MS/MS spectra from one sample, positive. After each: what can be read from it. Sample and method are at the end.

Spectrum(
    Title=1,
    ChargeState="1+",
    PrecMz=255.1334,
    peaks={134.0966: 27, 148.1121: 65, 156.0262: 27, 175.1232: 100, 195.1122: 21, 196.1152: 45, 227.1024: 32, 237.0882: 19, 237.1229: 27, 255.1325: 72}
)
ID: Neutral losses: H2O to 237.1229, C2H4 to 227.1024, C2H4O2 to 195.1122. Main product ions: 237.1229 C12H17N2O3+, 227.1024 C10H15N2O4+, 175.1232 C11H15N2+, 148.1121 C10H14N+. Tentatively pyrraline, NC(CCCCn1c(C=O)ccc1CO)C(=O)O (C12H18N2O4, [M+H]+). Class: Carboxylic acids and derivatives. Elutes at 7.9 min.
Structure candidates for C12H18N2O4 [M+H]+, most likely first: 0.52 pyrraline, NC(CCCCn1c(C=O)ccc1CO)C(=O)O; 0.48 other

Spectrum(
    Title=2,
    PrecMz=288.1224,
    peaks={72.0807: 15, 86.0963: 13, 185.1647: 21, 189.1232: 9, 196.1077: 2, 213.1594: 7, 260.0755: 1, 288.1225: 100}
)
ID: Fragments with one fitting formula: 86.0963 C5H12N+, 72.0807 C4H10N+. Possible markers: 86.0963 (leucine or isoleucine immonium). Elutes at 7.9 min.

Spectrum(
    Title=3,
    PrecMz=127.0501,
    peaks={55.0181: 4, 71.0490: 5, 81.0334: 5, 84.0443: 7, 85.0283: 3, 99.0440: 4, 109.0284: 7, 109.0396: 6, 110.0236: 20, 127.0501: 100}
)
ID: Neutral losses: NH3 to 110.0236, H2O to 109.0396, HNCO to 84.0443. Fragment formulas: 110.0236 C5H4NO2+, 109.0396 C5H5N2O+, 84.0443 C4H6NO+. [M+H]+ of C5H6N2O2, probably Thymine, Cc1cnc(O)nc1O. Elutes at 7.9 min.
Structure candidates for C5H6N2O2 [M+H]+, most likely first: 0.88 Thymine, Cc1cnc(O)nc1O; 0.12 other

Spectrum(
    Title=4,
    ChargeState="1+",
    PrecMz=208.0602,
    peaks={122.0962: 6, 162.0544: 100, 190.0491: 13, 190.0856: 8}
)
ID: Neutral losses: H2O to 190.0491, CH2O2 to 162.0544. C10H10NO4+; most likely C10H9NO4 as [M+H]+. No structure assigned. A better scan would help confirm this. Elutes at 8.0 min.

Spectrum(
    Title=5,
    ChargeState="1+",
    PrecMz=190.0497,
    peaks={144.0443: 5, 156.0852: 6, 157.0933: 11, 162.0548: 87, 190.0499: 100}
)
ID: Neutral losses: CO to 162.0548. Main product ions: 162.0548 C9H8NO2+, 144.0443 C9H6NO+. Tentatively Kynurenic acid, O=C(O)c1cc(=O)c2ccccc2[nH]1 (C10H7NO3, [M+H]+). Elutes at 8.0 min.
Structure candidates for C10H7NO3 [M+H]+, most likely first: 0.53 Kynurenic acid, O=C(O)c1cc(=O)c2ccccc2[nH]1; 0.05 8-hydroxy-2-quinolinecarboxylic acid, O=C(O)c1ccc2cccc(O)c2n1; 0.42 other

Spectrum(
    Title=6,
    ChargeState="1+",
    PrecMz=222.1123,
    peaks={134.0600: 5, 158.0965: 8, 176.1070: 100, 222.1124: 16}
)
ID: Neutral losses: CH2O2 to 176.1070. Main product ions: 176.1070 C11H14NO+, 158.0965 C11H12N+, 134.0600 C8H8NO+. Tentatively 2-(2-oxopropylamino)-3-phenylpropanoic acid, CC(=O)CNC(Cc1ccccc1)C(=O)O (C12H15NO3, [M+H]+). Elutes at 8.0 min.
Structure candidates for C12H15NO3 [M+H]+, most likely first: 0.55 2-(2-oxopropylamino)-3-phenylpropanoic acid, CC(=O)CNC(Cc1ccccc1)C(=O)O; 0.45 other

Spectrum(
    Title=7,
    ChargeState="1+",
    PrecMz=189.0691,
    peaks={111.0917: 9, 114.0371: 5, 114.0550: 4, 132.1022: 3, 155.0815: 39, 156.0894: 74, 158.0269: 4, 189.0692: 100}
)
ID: Neutral losses: H2S to 155.0815. Ion formula probably C7H13N2O2S+. Elutes at 8.0 min.

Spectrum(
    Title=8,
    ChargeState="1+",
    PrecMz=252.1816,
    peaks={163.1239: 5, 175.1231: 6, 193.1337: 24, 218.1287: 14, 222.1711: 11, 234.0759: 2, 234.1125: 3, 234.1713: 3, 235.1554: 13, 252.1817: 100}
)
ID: Neutral losses: NH3 to 235.1554, H2O to 234.1713, CH2O to 222.1711. Peaks explained: 235.1554 C12H19N4O+, 222.1711 C11H20N5+, 193.1337 C11H17N2O+, 175.1231 C11H15N2+. Ion formula probably C12H22N5O+. Elutes at 8.0 min.
Structure candidates for C12H21N5O [M+H]+, most likely first: 0.26 Arglecin, CC(C)Cc1ncc(CCCNC(=N)N)[nH]c1=O; 0.13 CC(C)C1C(=O)C(CCCNC(=N)N)=NC=C1N; 0.61 other

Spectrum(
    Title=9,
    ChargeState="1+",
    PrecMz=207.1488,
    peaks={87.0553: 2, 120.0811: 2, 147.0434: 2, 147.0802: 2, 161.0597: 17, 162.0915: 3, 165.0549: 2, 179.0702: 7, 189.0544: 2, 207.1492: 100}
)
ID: Neutral losses: C2H7N to 162.0915. Fragments with one fitting formula: 120.0811 C8H10N+, 87.0553 C3H7N2O+. Elutes at 8.0 min.

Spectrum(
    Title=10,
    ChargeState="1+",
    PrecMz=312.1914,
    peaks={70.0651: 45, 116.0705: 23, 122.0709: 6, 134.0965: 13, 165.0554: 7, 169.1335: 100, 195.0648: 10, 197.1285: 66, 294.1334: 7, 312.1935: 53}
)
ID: Assigned ions: 197.1285 C10H17N2O2+, 169.1335 C9H17N2O+, 70.0651 C4H8N+. [M+H]+ of C15H25N3O4; a weak lead is Pro-Val-Pro, CC(C)C(NC(=O)C1CCCN1)C(=O)N1CCCC1C(=O)O or something close to it. Class: Carboxylic acids and derivatives. Elutes at 8.0 min.
Structure candidates for C15H25N3O4 [M+H]+, most likely first: 0.59 Pro-Val-Pro, CC(C)C(NC(=O)C1CCCN1)C(=O)N1CCCC1C(=O)O; 0.06 Val-pro-pro, CC(C)C(N)C(=O)N1CCCC1C(=O)N1CCCC1C(=O)O; 0.35 other

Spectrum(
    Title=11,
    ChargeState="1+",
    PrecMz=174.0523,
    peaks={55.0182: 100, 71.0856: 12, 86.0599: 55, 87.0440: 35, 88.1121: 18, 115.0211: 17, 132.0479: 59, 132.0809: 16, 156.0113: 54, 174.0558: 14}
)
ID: Ion formula probably C10H8NO2+. Elutes at 8.0 min.

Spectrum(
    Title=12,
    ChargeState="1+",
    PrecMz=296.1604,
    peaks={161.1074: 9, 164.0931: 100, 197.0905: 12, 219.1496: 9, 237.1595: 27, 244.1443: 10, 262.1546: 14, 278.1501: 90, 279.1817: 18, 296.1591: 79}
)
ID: Neutral losses: H2O to 278.1501. Ion formula probably C14H22N3O4+. A better scan would help confirm this. Elutes at 8.1 min.

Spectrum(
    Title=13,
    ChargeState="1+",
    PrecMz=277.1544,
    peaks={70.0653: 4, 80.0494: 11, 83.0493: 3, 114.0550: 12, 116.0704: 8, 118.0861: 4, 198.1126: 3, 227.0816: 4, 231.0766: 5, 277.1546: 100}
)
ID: Fragment formulas: 114.0550 C5H8NO2+, 80.0494 C5H6N+. C15H21N2O3+; most likely C15H20N2O3 as [M+H]+. No structure assigned. Elutes at 8.1 min.

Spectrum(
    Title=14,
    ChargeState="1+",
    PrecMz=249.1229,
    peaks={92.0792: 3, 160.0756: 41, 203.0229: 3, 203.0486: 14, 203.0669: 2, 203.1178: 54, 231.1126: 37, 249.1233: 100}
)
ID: Neutral losses: H2O to 231.1126, CH2O2 to 203.1178. C13H17N2O3+; most likely C13H16N2O3 as [M+H]+. No structure assigned. Elutes at 8.1 min.

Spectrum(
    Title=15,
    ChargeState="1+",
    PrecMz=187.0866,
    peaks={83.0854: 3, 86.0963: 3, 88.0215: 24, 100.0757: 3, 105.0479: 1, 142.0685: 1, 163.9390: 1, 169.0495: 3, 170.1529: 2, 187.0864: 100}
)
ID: Ion formula probably C11H11N2O+. Another ion of the same compound would help confirm this. Elutes at 8.1 min.

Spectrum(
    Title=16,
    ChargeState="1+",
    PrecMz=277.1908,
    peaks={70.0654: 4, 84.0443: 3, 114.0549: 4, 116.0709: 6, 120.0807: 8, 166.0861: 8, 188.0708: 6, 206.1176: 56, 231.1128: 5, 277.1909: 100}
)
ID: Peaks explained: 206.1176 C12H16NO2+, 166.0861 C9H12NO2+, 120.0807 C8H10N+, 116.0709 C5H10NO2+, 114.0549 C5H8NO2+, 70.0654 C4H8N+. C16H25N2O2+; most likely C16H24N2O2 as [M+H]+. No structure assigned. Elutes at 8.2 min.
Structure candidates for C16H24N2O2 [M+H]+, most likely first: 0.18 O=C(CCc1ccc(O)cc1)NCCCN1CCCC1 (in silico); 0.82 other

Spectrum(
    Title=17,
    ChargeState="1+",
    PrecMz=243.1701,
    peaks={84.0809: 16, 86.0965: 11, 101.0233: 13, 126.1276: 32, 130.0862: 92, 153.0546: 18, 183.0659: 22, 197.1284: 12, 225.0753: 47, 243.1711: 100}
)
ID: Neutral losses: C2H6O to 197.1284. Main product ions: 197.1284 C10H17N2O2+, 130.0862 C6H12NO2+, 126.1276 C8H16N+, 101.0233 C4H5O3+, 86.0965 C5H12N+, 84.0809 C5H10N+. C12H23N2O3+; most likely C12H22N2O3 as [M+H]+. No structure assigned. Class: Carboxylic acids and derivatives. Elutes at 8.2 min.

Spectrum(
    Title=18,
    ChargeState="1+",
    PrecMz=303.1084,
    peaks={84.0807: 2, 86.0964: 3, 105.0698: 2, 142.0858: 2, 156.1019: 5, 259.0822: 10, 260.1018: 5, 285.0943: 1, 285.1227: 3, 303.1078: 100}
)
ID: Neutral losses: HNCO to 260.1018. Fragment formulas: 259.0822 C12H11N4O3+, 105.0698 C8H9+, 84.0807 C5H10N+. C14H15N4O4+; most likely C14H14N4O4 as [M+H]+. No structure assigned. Elutes at 8.2 min.

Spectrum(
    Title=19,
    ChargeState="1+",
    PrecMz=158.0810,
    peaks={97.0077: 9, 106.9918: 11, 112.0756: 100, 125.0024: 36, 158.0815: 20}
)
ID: Neutral losses: CH2O2 to 112.0756. Ion formula C7H12NO3+; adduct and structure open. A better scan would help confirm this. Elutes at 8.2 min.
Structure candidates, most likely first: 0.17 2-aminoheptanedioic acid, NC(CCCCC(=O)O)C(=O)O as [M+H-H2O]+; 0.04 5-methyl-6-oxopiperidine-2-carboxylic acid, CC1CCC(C(=O)O)NC1=O as [M+H]+; 0.79 other

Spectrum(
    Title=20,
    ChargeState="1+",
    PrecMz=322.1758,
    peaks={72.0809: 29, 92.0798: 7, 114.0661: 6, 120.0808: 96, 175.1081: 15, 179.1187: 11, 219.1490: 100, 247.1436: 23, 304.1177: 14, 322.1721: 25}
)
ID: Neutral losses: C2H5NO2 to 247.1436. Peaks explained: 247.1436 C14H19N2O2+, 219.1490 C13H19N2O+, 120.0808 C8H10N+, 72.0809 C4H10N+. [M+H]+ of C16H23N3O4; a weak lead is Phe-Val-Gly, CC(C)C(NC(=O)C(N)Cc1ccccc1)C(=O)NCC(=O)O or something close to it. Elutes at 8.2 min.
Structure candidates for C16H23N3O4 [M+H]+, most likely first: 0.70 Phe-Val-Gly, CC(C)C(NC(=O)C(N)Cc1ccccc1)C(=O)NCC(=O)O; 0.30 other

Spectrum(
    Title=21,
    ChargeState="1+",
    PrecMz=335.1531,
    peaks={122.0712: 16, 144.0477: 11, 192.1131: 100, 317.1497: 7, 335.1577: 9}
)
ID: Main product ions: 192.1131 C10H14N3O+, 122.0712 C6H8N3+. C16H23N4O2S+; most likely C16H23N4O2S as [M]+. No structure assigned. Elutes at 8.3 min.
Structure candidates for C16H23N4O2S [M]+, most likely first: 0.08 CCCC(=O)Nc1nc(C)ncc1C[n+]1csc(CCO)c1C (in silico); 0.08 CCCC(=O)OCCc1sc[n+](Cc2cnc(C)nc2N)c1C (in silico); 0.84 other

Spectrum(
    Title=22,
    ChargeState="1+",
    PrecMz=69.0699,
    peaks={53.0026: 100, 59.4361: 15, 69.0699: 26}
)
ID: Ion formula probably C5H9+. A better scan would help confirm this. Elutes at 8.3 min.

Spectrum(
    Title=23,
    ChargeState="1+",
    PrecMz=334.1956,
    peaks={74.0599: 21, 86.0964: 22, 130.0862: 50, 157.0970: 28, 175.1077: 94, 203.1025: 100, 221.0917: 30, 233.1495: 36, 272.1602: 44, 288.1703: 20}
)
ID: Peaks explained: 272.1602 C12H22N3O4+, 203.1025 C8H15N2O4+, 175.1077 C7H15N2O3+, 130.0862 C6H12NO2+. [M+H]+ of C14H27N3O6; a weak lead is Thr-Thr-Leu, CC(C)CC(NC(=O)C(NC(=O)C(N)C(C)O)C(C)O)C(=O)O or something close to it. Elutes at 8.3 min.
Structure candidates for C14H27N3O6 [M+H]+, most likely first: 0.15 Thr-Thr-Leu, CC(C)CC(NC(=O)C(NC(=O)C(N)C(C)O)C(C)O)C(=O)O; 0.11 Thr-Thr-Ile, CCC(C)C(NC(=O)C(NC(=O)C(N)C(C)O)C(C)O)C(=O)O; 0.74 other

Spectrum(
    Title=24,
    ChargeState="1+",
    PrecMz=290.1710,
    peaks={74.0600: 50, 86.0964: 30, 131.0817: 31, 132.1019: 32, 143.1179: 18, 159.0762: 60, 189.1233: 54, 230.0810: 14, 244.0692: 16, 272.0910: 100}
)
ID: C12H24N3O5+; most likely C12H23N3O5 as [M+H]+. No structure assigned. A better scan would help confirm this. Elutes at 8.3 min.
Structure candidates for C12H23N3O5 [M+H]+, most likely first: 0.23 Thr-Gly-Leu, CC(C)CC(NC(=O)CNC(=O)C(N)C(C)O)C(=O)O; 0.10 Thr-Gly-Ile, CCC(C)C(NC(=O)CNC(=O)C(N)C(C)O)C(=O)O; 0.67 other

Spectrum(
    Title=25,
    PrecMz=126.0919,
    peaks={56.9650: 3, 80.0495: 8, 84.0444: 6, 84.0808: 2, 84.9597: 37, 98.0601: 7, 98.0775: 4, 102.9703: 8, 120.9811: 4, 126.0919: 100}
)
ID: Neutral losses: C2H4 to 98.0601, C3H6 to 84.0444, C2H6O to 80.0495. Fragment formulas: 98.0601 C5H8NO+, 80.0495 C5H6N+. Ion formula probably C7H12NO+. Elutes at 8.3 min.

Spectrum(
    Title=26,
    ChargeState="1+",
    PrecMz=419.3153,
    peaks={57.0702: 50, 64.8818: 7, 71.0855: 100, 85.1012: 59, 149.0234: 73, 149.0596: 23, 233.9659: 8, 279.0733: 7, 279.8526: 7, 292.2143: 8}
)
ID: Fragments: 149.0234 C8H5O3+, 85.1012 C6H13+, 71.0855 C5H11+, 57.0702 C4H9+. C26H43O4+; most likely C26H42O4 as [M+H]+. No structure assigned. Elutes at 8.3 min.
Structure candidates for C26H42O4 [M+H]+, most likely first: 0.30 Diisononyl phthalate, CC(C)CCCCCCOC(=O)c1ccccc1C(=O)OCCCCCCC(C)C; 0.05 Bis(3,5,5-trimethylhexyl) phthalate, CC(CCOC(=O)c1ccccc1C(=O)OCCC(C)CC(C)(C)C)CC(C)(C)C; 0.03 bis(2,4-dimethylheptyl) benzene-1,2-dicarboxylate, CCCC(C)CC(C)COC(=O)c1ccccc1C(=O)OCC(C)CC(C)CCC; 0.62 other

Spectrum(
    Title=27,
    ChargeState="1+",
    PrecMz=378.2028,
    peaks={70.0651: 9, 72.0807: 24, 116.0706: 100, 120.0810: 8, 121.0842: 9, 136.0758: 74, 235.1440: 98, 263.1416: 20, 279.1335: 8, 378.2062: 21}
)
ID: Fragment formulas: 279.1335 C14H19N2O4+, 235.1440 C13H19N2O2+, 136.0758 C8H10NO+, 116.0706 C5H10NO2+, 72.0807 C4H10N+, 70.0651 C4H8N+. [M+H]+ of C19H27N3O5; a weak lead is Tyr-Val-Pro, CC(C)C(NC(=O)C(N)Cc1ccc(O)cc1)C(=O)N1CCCC1C(=O)O or something close to it. Elutes at 8.3 min.
Structure candidates for C19H27N3O5 [M+H]+, most likely first: 0.27 Val-Tyr-Pro, CC(C)C(N)C(=O)NC(Cc1ccc(O)cc1)C(=O)N1CCCC1C(=O)O; 0.20 Tyr-Val-Pro, CC(C)C(NC(=O)C(N)Cc1ccc(O)cc1)C(=O)N1CCCC1C(=O)O; 0.53 other

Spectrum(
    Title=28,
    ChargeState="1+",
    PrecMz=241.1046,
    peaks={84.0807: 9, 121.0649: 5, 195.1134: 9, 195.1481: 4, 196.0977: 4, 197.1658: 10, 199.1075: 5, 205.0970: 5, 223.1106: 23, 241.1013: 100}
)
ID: Fragments with one fitting formula: 84.0807 C5H10N+. Possible markers: 84.0807 (lysine or pipecolate immonium). Elutes at 8.3 min.

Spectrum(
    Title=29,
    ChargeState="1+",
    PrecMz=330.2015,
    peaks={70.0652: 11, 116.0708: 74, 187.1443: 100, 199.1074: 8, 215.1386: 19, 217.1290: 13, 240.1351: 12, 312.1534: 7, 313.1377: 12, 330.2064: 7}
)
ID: Fragment formulas: 187.1443 C9H19N2O2+, 116.0708 C5H10NO2+. C15H28N3O5+; most likely C15H27N3O5 as [M+H]+. No structure assigned. Elutes at 8.4 min.
Structure candidates for C15H27N3O5 [M+H]+, most likely first: 0.17 Thr-Ile-Pro, CCC(C)C(NC(=O)C(N)C(C)O)C(=O)N1CCCC1C(=O)O; 0.09 Thr-Leu-Pro, CC(C)CC(NC(=O)C(N)C(C)O)C(=O)N1CCCC1C(=O)O; 0.74 other

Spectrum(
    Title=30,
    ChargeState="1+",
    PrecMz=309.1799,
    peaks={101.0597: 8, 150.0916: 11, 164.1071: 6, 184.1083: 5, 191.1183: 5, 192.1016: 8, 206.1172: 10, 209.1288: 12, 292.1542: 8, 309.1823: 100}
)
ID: Neutral losses: NH3 to 292.1542. Ion formula probably C16H25N2O4+. A better scan would help confirm this. Elutes at 8.4 min.

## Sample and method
Organism: Homo sapiens
Sample metadata: method: LC-MS/MS positive, data-dependent MS2 setting IE1; extract: lyophilized; material: stool; treatment: omnivore diet
Title: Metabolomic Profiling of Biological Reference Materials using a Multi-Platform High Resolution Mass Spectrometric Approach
